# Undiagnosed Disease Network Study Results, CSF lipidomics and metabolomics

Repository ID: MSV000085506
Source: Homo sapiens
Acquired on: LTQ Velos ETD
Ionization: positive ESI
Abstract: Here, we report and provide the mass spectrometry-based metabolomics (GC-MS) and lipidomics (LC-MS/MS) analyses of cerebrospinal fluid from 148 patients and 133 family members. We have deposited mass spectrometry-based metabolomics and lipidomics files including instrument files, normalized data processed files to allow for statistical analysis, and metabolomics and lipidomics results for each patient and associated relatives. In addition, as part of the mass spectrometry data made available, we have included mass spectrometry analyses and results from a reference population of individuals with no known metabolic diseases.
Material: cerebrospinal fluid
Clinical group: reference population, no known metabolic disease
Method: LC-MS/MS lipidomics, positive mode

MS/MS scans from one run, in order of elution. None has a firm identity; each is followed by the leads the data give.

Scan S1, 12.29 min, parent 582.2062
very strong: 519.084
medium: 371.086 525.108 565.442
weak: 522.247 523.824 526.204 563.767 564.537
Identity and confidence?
Likely siloxane background ion. A better scan would help confirm this. (p = 0.91)

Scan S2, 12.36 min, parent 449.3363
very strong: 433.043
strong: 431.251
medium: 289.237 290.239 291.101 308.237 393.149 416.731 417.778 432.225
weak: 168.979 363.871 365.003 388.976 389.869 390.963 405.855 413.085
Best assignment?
Best ion formula, uncertain: C26H45N2O4+. A better scan would help confirm this. Some main peaks are unassigned, so the spectrum may be mixed.

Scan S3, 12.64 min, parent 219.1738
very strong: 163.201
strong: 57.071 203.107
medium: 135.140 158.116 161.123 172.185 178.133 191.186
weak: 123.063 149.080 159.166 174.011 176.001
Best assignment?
Best ion formula, uncertain: C15H23O+. A better scan would help confirm this. Some main peaks are unassigned, so the spectrum may be mixed.

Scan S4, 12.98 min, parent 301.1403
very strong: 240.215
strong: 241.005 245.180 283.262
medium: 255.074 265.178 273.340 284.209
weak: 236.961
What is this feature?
Composition C16H22NaO4+; not identified further. A better scan would help confirm this.

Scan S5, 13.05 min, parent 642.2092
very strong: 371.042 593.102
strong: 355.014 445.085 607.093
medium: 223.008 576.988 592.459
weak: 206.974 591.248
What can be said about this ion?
Likely siloxane background ion. A better scan would help confirm this. (p = 0.93)

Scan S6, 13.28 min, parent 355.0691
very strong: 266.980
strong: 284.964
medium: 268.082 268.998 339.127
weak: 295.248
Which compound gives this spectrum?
Likely siloxane background ion. A better scan would help confirm this. (p = 0.93)

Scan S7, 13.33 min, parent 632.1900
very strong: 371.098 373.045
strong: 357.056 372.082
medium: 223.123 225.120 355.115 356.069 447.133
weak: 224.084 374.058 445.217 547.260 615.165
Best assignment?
Likely siloxane background ion. A better scan would help confirm this. (p = 0.93)

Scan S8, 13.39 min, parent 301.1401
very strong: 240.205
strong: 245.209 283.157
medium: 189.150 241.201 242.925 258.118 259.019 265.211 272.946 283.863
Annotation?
Composition C16H22NaO4+; not identified further. This ion alone may not settle the call.

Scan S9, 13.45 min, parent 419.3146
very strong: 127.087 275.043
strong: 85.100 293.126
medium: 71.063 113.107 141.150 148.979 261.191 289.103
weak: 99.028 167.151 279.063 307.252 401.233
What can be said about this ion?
Best ion formula, uncertain: C26H43O4+. A better scan would help confirm this. Some main peaks are unassigned, so the spectrum may be mixed.

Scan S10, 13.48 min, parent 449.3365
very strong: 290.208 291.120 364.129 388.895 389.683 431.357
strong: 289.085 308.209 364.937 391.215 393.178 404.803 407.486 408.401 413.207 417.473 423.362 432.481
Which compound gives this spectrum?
Best ion formula, uncertain: C26H45N2O4+. A better scan would help confirm this. Some main peaks are unassigned, so the spectrum may be mixed.

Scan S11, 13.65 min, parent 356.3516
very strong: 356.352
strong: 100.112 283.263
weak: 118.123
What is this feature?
Likely 2-(diethylamino)ethyl hexadecanoate, CCCCCCCCCCCCCCCC(=O)OCCN(CC)CC or a close isomer (C22H45NO2, [M+H]+). Likely class: Fatty Acyls. (p = 0.75).
Peaks: 100.112 C6H14N+; 118.123 C6H16NO+; 283.263 C18H35O2+ loss of C4H11N; 356.352 C22H46NO2+ precursor
Ranked candidates for C22H45NO2 [M+H]+: 2-(diethylamino)ethyl hexadecanoate, CCCCCCCCCCCCCCCC(=O)OCCN(CC)CC 75%; not listed 25%

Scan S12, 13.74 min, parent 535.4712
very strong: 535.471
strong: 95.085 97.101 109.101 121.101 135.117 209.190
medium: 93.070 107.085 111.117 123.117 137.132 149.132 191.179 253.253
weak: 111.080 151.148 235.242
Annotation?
Best ion formula, uncertain: C34H63O4+.
Peaks: 93.070 C7H9+; 95.085 C7H11+; 97.101 C7H13+; 107.085 C8H11+; 109.101 C8H13+; 111.080 C7H11O+; 111.117 C8H15+; 121.101 C9H13+; 123.117 C9H15+; 135.117 C10H15+; 137.132 C10H17+; 149.132 C11H17+; 151.148 C11H19+; 191.179 C14H23+; 209.190 C14H25O+; 235.242 C17H31+; 253.253 C17H33O+; 535.471 C34H63O4+ precursor

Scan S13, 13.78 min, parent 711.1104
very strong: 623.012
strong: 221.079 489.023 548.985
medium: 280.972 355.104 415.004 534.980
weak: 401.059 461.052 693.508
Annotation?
Likely siloxane background ion. A better scan would help confirm this. (p = 0.93)

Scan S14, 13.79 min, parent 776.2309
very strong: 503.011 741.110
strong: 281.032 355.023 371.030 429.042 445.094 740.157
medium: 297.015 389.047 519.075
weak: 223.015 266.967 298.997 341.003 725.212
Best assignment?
Likely siloxane background ion. A better scan would help confirm this. (p = 0.93)

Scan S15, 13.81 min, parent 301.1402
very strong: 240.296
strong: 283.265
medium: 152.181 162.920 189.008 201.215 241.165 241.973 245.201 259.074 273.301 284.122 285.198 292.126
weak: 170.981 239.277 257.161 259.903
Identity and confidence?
Composition C16H22NaO4+; not identified further. This ion alone may not settle the call.

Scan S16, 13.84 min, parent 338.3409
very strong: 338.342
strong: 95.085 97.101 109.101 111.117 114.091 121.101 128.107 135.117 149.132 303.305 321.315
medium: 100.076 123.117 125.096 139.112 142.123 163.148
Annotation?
Tentatively the lipid FA 22:1 amide (C22H43NO, [M+H]+). (p = 0.60).
Peaks: 95.085 C7H11+; 97.101 C7H13+; 100.076 C5H10NO+; 109.101 C8H13+; 111.117 C8H15+; 114.091 C6H12NO+; 121.101 C9H13+; 123.117 C9H15+; 125.096 C8H13O+; 128.107 C7H14NO+; 135.117 C10H15+; 139.112 C9H15O+; 142.123 C8H16NO+; 149.132 C11H17+; 163.148 C12H19+; 303.305 C22H39+ loss of H2O + NH3; 321.315 C22H41O+ loss of NH3; 338.342 C22H44NO+ precursor

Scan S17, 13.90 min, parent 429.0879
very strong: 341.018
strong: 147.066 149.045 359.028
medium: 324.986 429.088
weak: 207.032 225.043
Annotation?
Likely siloxane background ion. (p = 0.95)

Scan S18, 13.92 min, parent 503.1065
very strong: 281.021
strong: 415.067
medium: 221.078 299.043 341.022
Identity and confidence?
Likely siloxane background ion. A better scan would help confirm this. (p = 0.93)

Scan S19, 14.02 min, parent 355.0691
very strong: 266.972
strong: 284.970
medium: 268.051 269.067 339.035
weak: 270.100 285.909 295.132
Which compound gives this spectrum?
Likely siloxane background ion. A better scan would help confirm this. (p = 0.93)

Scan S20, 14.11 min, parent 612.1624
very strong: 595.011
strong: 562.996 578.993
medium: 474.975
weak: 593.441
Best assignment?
Likely siloxane background ion. A better scan would help confirm this. (p = 0.93)

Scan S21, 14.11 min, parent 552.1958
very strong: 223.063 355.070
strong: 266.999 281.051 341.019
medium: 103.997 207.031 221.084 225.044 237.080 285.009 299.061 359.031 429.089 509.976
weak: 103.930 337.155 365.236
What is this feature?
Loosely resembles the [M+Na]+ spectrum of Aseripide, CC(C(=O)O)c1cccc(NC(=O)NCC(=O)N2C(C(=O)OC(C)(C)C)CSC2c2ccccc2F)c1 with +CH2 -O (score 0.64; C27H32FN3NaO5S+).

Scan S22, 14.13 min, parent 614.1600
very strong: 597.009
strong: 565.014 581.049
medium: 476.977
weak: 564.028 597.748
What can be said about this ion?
Likely siloxane background ion. A better scan would help confirm this. (p = 0.93)

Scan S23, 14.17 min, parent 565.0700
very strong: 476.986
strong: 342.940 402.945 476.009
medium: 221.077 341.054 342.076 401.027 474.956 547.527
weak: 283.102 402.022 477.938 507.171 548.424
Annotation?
Likely siloxane background ion. A better scan would help confirm this. (p = 0.93)

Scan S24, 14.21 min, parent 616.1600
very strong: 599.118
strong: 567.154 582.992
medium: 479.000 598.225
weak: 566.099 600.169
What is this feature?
Likely siloxane background ion. A better scan would help confirm this. (p = 0.93)

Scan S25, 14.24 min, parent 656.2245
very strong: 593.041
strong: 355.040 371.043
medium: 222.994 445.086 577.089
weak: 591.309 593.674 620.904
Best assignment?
Likely siloxane background ion. A better scan would help confirm this. (p = 0.93)
